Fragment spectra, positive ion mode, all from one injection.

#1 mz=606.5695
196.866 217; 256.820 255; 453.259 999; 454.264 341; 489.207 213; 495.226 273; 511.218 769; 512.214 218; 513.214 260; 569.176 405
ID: Reads as inorganic or metal-containing ion. A better scan would help confirm this. Estimated probability 0.78. Retention time: 0.3 min.

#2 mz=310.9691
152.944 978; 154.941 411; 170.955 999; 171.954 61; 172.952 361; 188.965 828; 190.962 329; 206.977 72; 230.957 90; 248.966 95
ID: Reads as inorganic or metal-containing ion. Estimated probability 0.80. Retention time: 0.4 min.

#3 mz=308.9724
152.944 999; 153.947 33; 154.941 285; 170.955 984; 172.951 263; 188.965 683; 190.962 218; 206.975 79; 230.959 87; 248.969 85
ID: Reads as inorganic or metal-containing ion. Estimated probability 0.80. Retention time: 0.3 min.

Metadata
Mass spectrometer: maXis
Study design: Synthetic mixtures of acyl esters were made by esterification with fatty acids of different chain lengths and analysed by LC-MS/MS to create reference MS/MS spectra. These spectra support reverse metabolomics searches of public data. No biological comparison is designed.
Material: synthetic acyl ester mixture with fatty acid C20:1
Run type: standard
Method: LC-MS/MS, maXis Q-ToF, positive mode
Title: Synthetic mixtures of acyl esters
